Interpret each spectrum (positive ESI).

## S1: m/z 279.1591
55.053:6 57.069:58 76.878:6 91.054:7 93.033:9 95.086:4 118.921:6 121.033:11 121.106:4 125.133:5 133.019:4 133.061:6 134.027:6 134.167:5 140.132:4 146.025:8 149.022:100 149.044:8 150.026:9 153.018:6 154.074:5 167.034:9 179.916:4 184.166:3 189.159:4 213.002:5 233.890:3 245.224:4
Candidate ion formulas, none certain: C16H23O4+ (52% of fragment height). If right, neutral C16H22O4, [M+H]+. Under C16H23O4+: peaks explained: 167.034 C8H7O4+, 153.018 C7H5O4+, 149.022 C8H5O3+, 125.133 C9H17+, 95.086 C7H11+, 93.033 C6H5O+, 91.054 C7H7+, 57.069 C4H9+, 55.053 C4H7+. Observed at 20.4 min.

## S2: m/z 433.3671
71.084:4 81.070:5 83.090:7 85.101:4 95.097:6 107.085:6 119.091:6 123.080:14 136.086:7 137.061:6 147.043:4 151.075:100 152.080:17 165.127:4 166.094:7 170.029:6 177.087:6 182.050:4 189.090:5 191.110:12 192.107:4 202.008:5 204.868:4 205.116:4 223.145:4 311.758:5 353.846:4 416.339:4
Tentative composition C28H49O3+. Confidence 0.63. Observed at 20.9 min.
Candidates for C28H48O3 [M+H]+, with the chance of each: 13'-Hydroxy-gamma-tocopherol, Cc1c(O)cc2c(c1C)OC(C)(CCCC(C)CCCC(C)CCCC(C)CO)CC2 (18%); Cc1cc(O)c(CO)c2c1OC(C)(CCCC(C)CCCC(C)CCCC(C)C)CC2 (7%); not listed (75%)
Peak assignments: 81.070: C6H9+; 85.101: C6H13+; 107.085: C8H11+; 123.080: C8H11O+; 147.043: C9H7O2+; 151.075: C9H11O2+; 165.127: C11H17O+; 189.090: C12H13O2+

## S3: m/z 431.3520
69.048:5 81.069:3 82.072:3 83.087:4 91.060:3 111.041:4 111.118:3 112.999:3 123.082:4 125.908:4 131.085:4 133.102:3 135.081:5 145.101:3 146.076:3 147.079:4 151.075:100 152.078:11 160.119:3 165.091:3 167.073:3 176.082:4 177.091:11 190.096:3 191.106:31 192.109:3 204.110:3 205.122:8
Tentative composition C28H47O3+. Confidence 0.82. Observed at 21.3 min.
Candidates for C28H46O3 [M+H]+, with the chance of each: Cc1c(O)cc2c(c1C)OC(C)(CCCC(C)CCCC(C)CCCC(C)C=O)CC2 (in silico) (13%); Cc1c(O)cc2c(c1C)OC(C)(CCCC(C)CCCC(C)CCC1OC1(C)C)CC2 (in silico) (4%); not listed (83%)
Peak assignments: 135.081: C9H11O+; 151.075: C9H11O2+; 177.091: C11H13O2+; 191.106: C12H15O2+; 205.122: C13H17O2+

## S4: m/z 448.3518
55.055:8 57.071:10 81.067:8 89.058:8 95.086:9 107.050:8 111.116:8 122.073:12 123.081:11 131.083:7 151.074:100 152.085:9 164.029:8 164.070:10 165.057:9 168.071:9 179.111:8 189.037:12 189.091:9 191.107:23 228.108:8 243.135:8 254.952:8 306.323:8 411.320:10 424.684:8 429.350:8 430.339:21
Precursor loses H2O to 430.339. Candidate ion formulas, none certain: C26H46N3O3+ (70% of fragment height). If right, neutral C26H45N3O3, [M+H]+. Under C26H46N3O3+: peaks explained: 430.339 C26H44N3O2+, 191.107 C12H15O2+, 189.091 C12H13O2+, 164.070 C9H10NO2+, 151.074 C9H11O2+, 123.081 C8H11O+, 111.116 C8H15+, 107.050 C7H7O+, 95.086 C7H11+, 57.071 C4H9+, 55.055 C4H7+. Observed at 21.3 min.

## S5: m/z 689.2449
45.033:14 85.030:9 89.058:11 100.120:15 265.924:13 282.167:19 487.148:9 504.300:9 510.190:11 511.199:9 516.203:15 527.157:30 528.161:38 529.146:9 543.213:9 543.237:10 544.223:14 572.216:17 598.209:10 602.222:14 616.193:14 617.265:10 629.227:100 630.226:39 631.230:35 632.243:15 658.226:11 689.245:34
Precursor loses C2H4O2 to 629.227. Small ions: 89.058 C4H9O2+, 45.033 C2H5O+. Observed at 21.4 min.

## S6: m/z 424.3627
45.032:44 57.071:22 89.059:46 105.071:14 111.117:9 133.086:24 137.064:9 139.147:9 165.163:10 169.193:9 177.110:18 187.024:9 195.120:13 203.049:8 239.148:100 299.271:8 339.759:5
Tentatively Laureth-5, CCCCCCCCCCCCOCCOCCOCCOCCOCCO or a related isomer (C22H46O6, [M+NH4]+). Confidence 0.56. Observed at 21.8 min.
Candidates for C22H46O6 [M+NH4]+, with the chance of each: Laureth-5, CCCCCCCCCCCCOCCOCCOCCOCCOCCO (56%); CCCCC(C)CCCCCCOCCOCCOCCOCCOCCO (4%); CCCCCCC(C)CCCCOCCOCCOCCOCCOCCO (4%); CCCCCCCC(C)CCCOCCOCCOCCOCCOCCO (3%); not listed (33%)
Peak assignments: 111.117: C8H15+; 139.147: C10H19+; 165.163: C12H21+; 239.148: C10H23O6+ (C12H27N lost)

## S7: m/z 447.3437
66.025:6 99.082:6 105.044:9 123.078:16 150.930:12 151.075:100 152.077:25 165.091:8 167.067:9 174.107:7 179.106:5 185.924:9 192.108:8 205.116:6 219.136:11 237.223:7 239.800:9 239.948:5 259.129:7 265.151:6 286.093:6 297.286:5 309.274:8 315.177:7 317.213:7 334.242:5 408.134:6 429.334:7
Tentative composition C28H47O4+. Confidence 0.84. Observed at 21.8 min.
Candidates for C28H46O4 [M+H]+, with the chance of each: 13'-Carboxy-gamma-tocopherol, Cc1c(O)cc2c(c1C)OC(C)(CCCC(C)CCCC(C)CCCC(C)C(=O)O)CC2 (20%); COc1cc(C)c2c(c1)CCC(C)(CCCC(C)CCCC(C)CCCC(C)C(=O)O)O2 (8%); not listed (72%)
Peak assignments: 151.075: C9H11O2+; 165.091: C10H13O2+; 179.106: C11H15O2+; 219.136: C14H19O2+; 317.213: C20H29O3+ (C8H18O lost); 429.334: C28H45O3+ (H2O lost)

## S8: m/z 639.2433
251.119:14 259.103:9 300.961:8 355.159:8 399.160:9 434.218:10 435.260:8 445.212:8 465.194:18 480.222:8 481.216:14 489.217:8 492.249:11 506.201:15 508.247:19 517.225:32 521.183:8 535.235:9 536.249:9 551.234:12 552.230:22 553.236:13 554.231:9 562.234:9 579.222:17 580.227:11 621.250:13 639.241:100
Tentative composition C35H35N4O8+. This scan alone may not settle the call. Confidence 0.77. Observed at 21.9 min.
Peak assignments: 251.119: C16H15N2O+; 259.103: C9H15N4O5+; 355.159: C15H23N4O6+; 489.217: C32H29N2O3+ (C3H6N2O5 lost); 492.249: C33H34NO3+ (C2HN3O5 lost); 506.201: C28H30N2O7+•; 508.247: C33H34NO4+ (C2HN3O4 lost); 521.183: C30H25N4O5+ (C5H10O3 lost); 536.249: C33H34N3O4+ (C2HNO4 lost); 553.236: C33H33N2O6+ (C2H2N2O2 lost); 562.234: C34H32N3O5+ (CH3NO3 lost); 579.222: C33H31N4O6+ (C2H4O2 lost); 639.241: C35H35N4O8+ (precursor)

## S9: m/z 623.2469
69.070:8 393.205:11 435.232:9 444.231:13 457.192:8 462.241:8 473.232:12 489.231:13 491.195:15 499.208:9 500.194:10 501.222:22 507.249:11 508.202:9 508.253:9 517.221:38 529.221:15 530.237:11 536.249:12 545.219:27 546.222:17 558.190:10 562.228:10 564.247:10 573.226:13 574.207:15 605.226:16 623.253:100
Tentative composition C35H35N4O7+. Confidence 0.60. Observed at 22.3 min.
Peak assignments: 69.070: C5H9+; 435.232: C31H31O2+ (C4H4N4O5 lost); 444.231: C32H30NO+ (C3H5N3O6 lost); 491.195: C31H27N2O4+ (C4H8N2O3 lost); 500.194: C32H26N3O3+ (C3H9NO4 lost); 501.222: C29H31N3O5+•; 508.202: C34H26N3O2+ (CH9NO5 lost); 536.249: C33H34N3O4+ (C2HNO3 lost); 545.219: C33H29N4O4+ (C2H6O3 lost); 562.228: C34H32N3O5+ (CH3NO2 lost); 564.247: C34H34N3O5+ (CHNO2 lost); 623.253: C35H35N4O7+ (precursor)

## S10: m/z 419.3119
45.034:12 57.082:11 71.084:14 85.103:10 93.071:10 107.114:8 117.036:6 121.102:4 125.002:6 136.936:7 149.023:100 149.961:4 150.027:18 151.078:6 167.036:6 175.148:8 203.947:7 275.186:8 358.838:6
Ion C26H43O4+, likely [M+H]+ of C26H42O4; structure open. Confidence 0.74. Observed at 22.5 min.
Peak assignments: 45.034: C2H5O+; 71.084: C5H11+; 149.023: C8H5O3+; 175.148: C13H19+

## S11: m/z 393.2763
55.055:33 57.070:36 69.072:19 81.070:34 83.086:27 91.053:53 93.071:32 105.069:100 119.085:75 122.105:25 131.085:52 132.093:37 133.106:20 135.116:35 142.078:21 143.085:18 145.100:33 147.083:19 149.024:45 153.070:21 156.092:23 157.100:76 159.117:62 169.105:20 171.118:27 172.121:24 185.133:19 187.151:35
Tentative composition C27H37O2+. This scan alone may not settle the call. Confidence 0.87. Observed at 22.7 min.
Candidates for C27H36O2 [M+H]+, with the chance of each: 3-hydroxy-10'-apo-alpha-carotenal, CC(C=CC=O)=CC=CC=C(C)C=CC=C(C)C=CC1C(C)=CC(O)CC1(C)C (30%); not listed (70%)
Peak assignments: 57.070: C4H9+; 81.070: C6H9+; 83.086: C6H11+; 91.053: C7H7+; 93.071: C7H9+; 105.069: C8H9+; 119.085: C9H11+; 131.085: C10H11+; 132.093: C10H12+•; 135.116: C10H15+; 142.078: C11H10+•; 143.085: C11H11+; 145.100: C11H13+; 153.070: C12H9+; 156.092: C12H12+•; 157.100: C12H13+; 159.117: C12H15+; 185.133: C14H17+

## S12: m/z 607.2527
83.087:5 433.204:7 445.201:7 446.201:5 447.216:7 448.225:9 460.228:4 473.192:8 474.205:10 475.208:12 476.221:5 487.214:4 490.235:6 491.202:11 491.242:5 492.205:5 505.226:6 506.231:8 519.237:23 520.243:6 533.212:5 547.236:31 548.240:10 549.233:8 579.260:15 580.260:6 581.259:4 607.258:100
Tentative composition C35H35N4O6+. Confidence 0.60. Observed at 22.9 min.
Peak assignments: 445.201: C29H25N4O+ (C6H10O5 lost); 460.228: C32H30NO2+ (C3H5N3O4 lost); 476.221: C32H30NO3+ (C3H5N3O3 lost); 487.214: C31H27N4O2+ (C4H8O4 lost); 491.202: C27H29N3O6+•; 505.226: C31H29N4O3+ (C4H6O3 lost); 506.231: C33H32NO4+ (C2H3N3O2 lost); 519.237: C32H31N4O3+ (C3H4O3 lost); 547.236: C33H31N4O4+ (C2H4O2 lost); 549.233: C34H33N2O5+ (CH2N2O lost); 579.260: C34H35N4O5+ (CO lost); 607.258: C35H35N4O6+ (precursor)

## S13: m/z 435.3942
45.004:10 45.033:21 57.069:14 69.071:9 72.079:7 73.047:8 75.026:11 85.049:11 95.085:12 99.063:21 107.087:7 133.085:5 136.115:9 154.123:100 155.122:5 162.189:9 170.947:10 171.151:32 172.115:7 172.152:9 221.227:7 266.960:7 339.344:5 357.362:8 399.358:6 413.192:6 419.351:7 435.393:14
Tentative composition C27H51N2O2+. This scan alone may not settle the call. Confidence 0.81. Observed at 23.1 min.
Peak assignments: 45.033: C2H5O+; 57.069: C4H9+; 72.079: C4H10N+; 95.085: C7H11+; 154.123: C9H16NO+; 221.227: C16H29+; 435.393: C27H51N2O2+ (precursor)

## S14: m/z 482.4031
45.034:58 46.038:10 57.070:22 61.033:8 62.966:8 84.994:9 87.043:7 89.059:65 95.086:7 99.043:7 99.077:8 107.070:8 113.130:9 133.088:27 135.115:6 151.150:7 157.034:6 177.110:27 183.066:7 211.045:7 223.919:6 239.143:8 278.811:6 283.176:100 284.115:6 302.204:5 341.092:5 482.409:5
Tentative composition C25H56NO7+. Confidence 0.85. Observed at 23.1 min.
Peak assignments: 45.034: C2H5O+; 57.070: C4H9+; 87.043: C4H7O2+; 95.086: C7H11+; 99.043: C5H7O2+; 107.070: C4H11O3+; 157.034: C3H9O7+; 283.176: C12H27O7+ (C13H29N lost); 482.409: C25H56NO7+ (precursor)

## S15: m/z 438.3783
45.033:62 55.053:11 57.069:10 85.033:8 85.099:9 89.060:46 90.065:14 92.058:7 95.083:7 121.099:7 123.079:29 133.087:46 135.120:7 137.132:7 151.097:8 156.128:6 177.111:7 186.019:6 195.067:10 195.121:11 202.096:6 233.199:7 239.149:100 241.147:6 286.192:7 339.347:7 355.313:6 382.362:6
Tentative composition C23H52NO6+. Confidence 0.58. Observed at 23.1 min.
Candidates for C23H48O6 [M+NH4]+, with the chance of each: 2-[2-[2-[2-(2-tridecoxyethoxy)ethoxy]ethoxy]ethoxy]ethanol, CCCCCCCCCCCCCOCCOCCOCCOCCOCCO (38%); not listed (62%)
Peak assignments: 45.033: C2H5O+; 55.053: C4H7+; 57.069: C4H9+; 123.079: C8H11O+; 137.132: C10H17+; 151.097: C6H15O4+; 195.121: C8H19O5+; 239.149: C10H23O6+ (C13H29N lost)

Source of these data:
Sample origin: Nepenthes x ventrata
Acquired on: Bruker Daltonics maXis series
Material: leaf blade
Time: 72 h
Method: concentrated injection, positive mode
Extract: polar (methanol buffer)
Treatment: untreated (no prey)
Dataset: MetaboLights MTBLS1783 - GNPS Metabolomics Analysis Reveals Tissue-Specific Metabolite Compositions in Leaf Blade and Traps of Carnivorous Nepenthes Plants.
